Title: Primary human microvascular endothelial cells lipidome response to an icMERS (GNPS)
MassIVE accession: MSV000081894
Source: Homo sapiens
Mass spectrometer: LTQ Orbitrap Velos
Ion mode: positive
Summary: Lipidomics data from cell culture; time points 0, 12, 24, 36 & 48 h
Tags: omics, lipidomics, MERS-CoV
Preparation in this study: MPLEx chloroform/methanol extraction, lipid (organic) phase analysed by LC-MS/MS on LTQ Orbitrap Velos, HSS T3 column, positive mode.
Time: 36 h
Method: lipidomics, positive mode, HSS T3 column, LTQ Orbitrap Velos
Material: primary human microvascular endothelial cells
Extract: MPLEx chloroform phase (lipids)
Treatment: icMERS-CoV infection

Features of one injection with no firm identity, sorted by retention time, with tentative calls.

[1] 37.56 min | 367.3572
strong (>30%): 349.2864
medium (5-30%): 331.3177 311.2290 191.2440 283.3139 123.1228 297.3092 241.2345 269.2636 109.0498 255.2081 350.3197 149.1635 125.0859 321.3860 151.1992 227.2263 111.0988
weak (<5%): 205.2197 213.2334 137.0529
The ion is C24H47O2+. This scan alone may not settle the call. Some main peaks are unassigned, so the spectrum may be mixed.

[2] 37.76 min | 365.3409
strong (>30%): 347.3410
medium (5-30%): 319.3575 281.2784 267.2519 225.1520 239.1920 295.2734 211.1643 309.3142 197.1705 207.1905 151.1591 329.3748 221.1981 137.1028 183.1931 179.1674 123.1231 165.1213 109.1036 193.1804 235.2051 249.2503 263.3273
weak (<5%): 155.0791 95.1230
The ion is C24H45O2+. This scan alone may not settle the call. Some main peaks are unassigned, so the spectrum may be mixed.

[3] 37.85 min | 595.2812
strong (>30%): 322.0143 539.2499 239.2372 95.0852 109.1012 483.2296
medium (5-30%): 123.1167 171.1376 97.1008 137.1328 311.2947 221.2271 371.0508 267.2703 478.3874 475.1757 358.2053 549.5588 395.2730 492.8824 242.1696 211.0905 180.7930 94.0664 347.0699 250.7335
Low-mass fragments fit 137.1328 C10H17+, 123.1167 C9H15+, 109.1012 C8H13+, 97.1008 C7H13+, 95.0852 C7H11+. No formula scored well. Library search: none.

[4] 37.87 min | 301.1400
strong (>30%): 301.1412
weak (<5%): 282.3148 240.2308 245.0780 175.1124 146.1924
Ion formula probably C16H22NaO4+.

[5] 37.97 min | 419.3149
strong (>30%): 149.0235 [C8H5O3+]
medium (5-30%): 123.1169 [C9H15+] 363.2004 109.1012 [C8H13+] 149.0601 [C9H9O2+]
weak (<5%): 181.0862 [C10H13O3+]
Ion C26H43O4+, likely [M+H]+ of C26H42O4; structure open. Likely class: Benzene and substituted derivatives. Confidence 0.77.
Candidates for C26H42O4 [M+H]+, with the chance of each: Diisononyl phthalate, CC(C)CCCCCCOC(=O)c1ccccc1C(=O)OCCCCCCC(C)C (0.07); Octyl decyl phthalate, CCCCCCCCCCOC(=O)c1ccccc1C(=O)OCCCCCCCC (0.05); Dinonyl phthalate, CCCCCCCCCOC(=O)c1ccccc1C(=O)OCCCCCCCCC (0.03); something else (0.85)

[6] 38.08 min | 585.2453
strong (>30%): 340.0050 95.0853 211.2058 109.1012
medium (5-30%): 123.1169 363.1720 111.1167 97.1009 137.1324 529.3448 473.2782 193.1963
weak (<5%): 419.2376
Low-mass fragments fit 137.1324 C10H17+, 123.1169 C9H15+, 111.1167 C8H15+, 109.1012 C8H13+, 97.1009 C7H13+, 95.0853 C7H11+. No formula scored well. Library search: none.

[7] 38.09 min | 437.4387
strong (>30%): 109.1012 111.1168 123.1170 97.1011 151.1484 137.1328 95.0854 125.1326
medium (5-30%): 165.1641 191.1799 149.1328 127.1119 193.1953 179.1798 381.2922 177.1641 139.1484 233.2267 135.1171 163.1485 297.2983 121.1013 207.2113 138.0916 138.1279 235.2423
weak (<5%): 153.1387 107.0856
Low-mass fragments fit 165.1641 C12H21+, 163.1485 C12H19+, 151.1484 C11H19+, 149.1328 C11H17+, 139.1484 C10H19+, 138.1279 C9H16N+, 138.0916 C8H12NO+, 137.1328 C10H17+, 135.1171 C10H15+, 127.1119 C8H15O+, 125.1326 C9H17+, 123.1170 C9H15+, 121.1013 C9H13+, 111.1168 C8H15+, 109.1012 C8H13+, 97.1011 C7H13+, 95.0854 C7H11+. No formula scored well. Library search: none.

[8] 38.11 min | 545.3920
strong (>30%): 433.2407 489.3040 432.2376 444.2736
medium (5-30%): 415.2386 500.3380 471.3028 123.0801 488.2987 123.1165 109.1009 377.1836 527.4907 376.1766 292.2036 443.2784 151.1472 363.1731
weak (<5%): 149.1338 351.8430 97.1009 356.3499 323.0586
Low-mass fragments fit 123.1165 C9H15+, 109.1009 C8H13+. No formula scored well. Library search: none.

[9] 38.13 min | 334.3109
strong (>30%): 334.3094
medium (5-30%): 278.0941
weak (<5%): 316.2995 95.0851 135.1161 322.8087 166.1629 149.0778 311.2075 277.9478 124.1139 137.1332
Ion formula probably C22H40NO+.

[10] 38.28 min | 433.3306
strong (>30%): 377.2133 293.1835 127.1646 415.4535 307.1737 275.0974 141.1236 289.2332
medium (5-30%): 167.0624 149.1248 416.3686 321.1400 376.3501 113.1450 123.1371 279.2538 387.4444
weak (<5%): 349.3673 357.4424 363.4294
Ion formula probably C27H45O4+. Some main peaks are unassigned, so the spectrum may be mixed.

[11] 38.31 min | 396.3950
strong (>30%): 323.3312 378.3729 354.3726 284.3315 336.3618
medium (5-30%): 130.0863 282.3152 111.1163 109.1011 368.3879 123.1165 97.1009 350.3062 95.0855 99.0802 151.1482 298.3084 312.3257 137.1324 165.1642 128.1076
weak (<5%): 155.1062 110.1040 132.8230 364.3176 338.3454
Low-mass fragments fit 165.1642 C12H21+, 151.1482 C11H19+, 137.1324 C10H17+, 130.0863 C6H12NO2+, 128.1076 C7H14NO+, 123.1165 C9H15+, 111.1163 C8H15+, 109.1011 C8H13+, 97.1009 C7H13+, 95.0855 C7H11+. No formula scored well. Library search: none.

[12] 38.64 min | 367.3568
strong (>30%): 109.1011 [C8H13+] 268.3000 269.3032 322.3101 95.0853 [C7H11+] 97.1009 [C7H13+] 111.1167 [C8H15+] 123.1167 [C9H15+] 121.1012 [C9H13+] 135.1167 [C10H15+] 149.1323 [C11H17+] 197.0600 349.2160 137.1325 [C10H17+]
medium (5-30%): 151.1482 [C11H19+] 125.1326 [C9H17+] 107.0854 [C8H11+] 349.3449 165.1644 [C12H21+] 139.1119 [C9H15O+] 111.0802 [C7H11O+] 163.1491 [C12H19+] 324.3615 125.0957 [C8H13O+] 311.1667 153.1274 [C10H17O+] 255.1020 177.1638 [C13H21+]
Ion C24H47O2+, likely [M+H]+ of C24H46O2; structure open. Confidence 0.85.

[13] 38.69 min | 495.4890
strong (>30%): 208.1696 [C13H22NO+] 448.4502 [C30H58NO+ loss of CH5NO] 439.2025 478.4608 [C31H60NO2+ loss of NH3] 226.1802 [C13H24NO2+] 109.1010 [C8H13+] 226.1438 268.2993 [C18H38N+] 383.1388 309.3338 123.1168 [C9H15+] 227.1473 140.1429 [C9H18N+]
medium (5-30%): 270.3154 [C18H40N+] 477.4828 180.1744 [C12H22N+] 308.3321 [C21H42N+] 137.1342 155.1077 99.0911 [C5H11N2+] 450.4464 417.4842 275.9774 374.0505 309.0120 114.0409 418.0288 140.1076 [C8H14NO+]
Ion formula probably C31H63N2O2+. Confidence 0.65.

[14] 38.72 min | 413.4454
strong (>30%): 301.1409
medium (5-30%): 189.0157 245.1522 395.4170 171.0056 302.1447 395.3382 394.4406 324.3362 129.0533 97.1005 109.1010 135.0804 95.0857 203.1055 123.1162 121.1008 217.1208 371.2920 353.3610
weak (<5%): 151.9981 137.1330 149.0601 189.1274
Low-mass fragments fit 135.0804 C9H11O+, 123.1162 C9H15+, 121.1008 C9H13+, 109.1010 C8H13+, 97.1005 C7H13+, 95.0857 C7H11+. No formula scored well. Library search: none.

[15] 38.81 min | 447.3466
strong (>30%): 140.1435 149.0235 [C8H5O3+] 391.2001 123.1171 [C9H15+] 363.1713 109.1009 [C8H13+] 307.1085 95.0853 [C7H11+]
medium (5-30%): 163.1480 [C12H19+] 121.1015 [C9H13+] 97.1011 [C7H13+] 123.0804 [C8H11O+] 249.2329 391.2769 429.3759 135.0807 [C9H11O+] 429.4131 135.1169 [C10H15+] 149.0594 [C9H9O2+] 137.1325 [C10H17+] 137.0963 [C9H13O+] 125.0958 [C8H13O+] 111.1166 [C8H15+] 238.2533 403.4037 149.1321 [C11H17+] 151.1480 [C11H19+] 151.1124 [C10H15O+]
Ion formula probably C28H47O4+. Confidence 0.87.

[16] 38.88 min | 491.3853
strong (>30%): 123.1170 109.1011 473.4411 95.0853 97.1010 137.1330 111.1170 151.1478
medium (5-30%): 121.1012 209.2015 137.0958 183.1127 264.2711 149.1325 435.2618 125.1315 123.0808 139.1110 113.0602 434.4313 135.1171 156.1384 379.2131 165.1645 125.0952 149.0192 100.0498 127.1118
Low-mass fragments fit 165.1645 C12H21+, 156.1384 C9H18NO+, 151.1478 C11H19+, 149.1325 C11H17+, 137.1330 C10H17+, 135.1171 C10H15+, 127.1118 C8H15O+, 123.1170 C9H15+, 123.0808 C8H11O+, 121.1012 C9H13+, 113.0602 C6H9O2+, 111.1170 C8H15+, 109.1011 C8H13+, 97.1010 C7H13+, 95.0853 C7H11+. No formula scored well. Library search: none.

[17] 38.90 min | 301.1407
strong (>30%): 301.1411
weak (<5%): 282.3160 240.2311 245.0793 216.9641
Ion C16H22NaO4+, likely [M+Na]+ of C16H22O4; structure open.

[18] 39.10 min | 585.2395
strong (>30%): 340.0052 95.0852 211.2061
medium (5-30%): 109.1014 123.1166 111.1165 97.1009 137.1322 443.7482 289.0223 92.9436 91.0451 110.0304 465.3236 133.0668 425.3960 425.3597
Low-mass fragments fit 137.1322 C10H17+, 123.1166 C9H15+, 111.1165 C8H15+, 109.1014 C8H13+, 97.1009 C7H13+, 95.0852 C7H11+. No formula scored well. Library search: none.

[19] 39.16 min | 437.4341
strong (>30%): 109.1011 [C8H13+] 123.1169 [C9H15+] 111.1168 [C8H15+] 151.1483 [C11H19+] 97.1010 [C7H13+] 137.1326 [C10H17+] 95.0853 [C7H11+] 125.1325 [C9H17+]
medium (5-30%): 165.1640 [C12H21+] 191.1796 [C14H23+] 127.1118 [C8H15O+] 149.1327 [C11H17+] 381.2920 193.1953 [C14H25+] 179.1797 [C13H23+] 297.2980 138.1278 139.1481 [C10H19+] 153.1390 233.2266 [C17H29+] 135.1171 [C10H15+] 177.1638 [C13H21+] 98.0963 207.2113 [C15H27+] 163.1484 [C12H19+] 121.1013 [C9H13+]
weak (<5%): 114.0913 205.1957 [C15H25+]
Ion C29H57O2+, likely [M+H]+ of C29H56O2; structure open. Confidence 0.86.
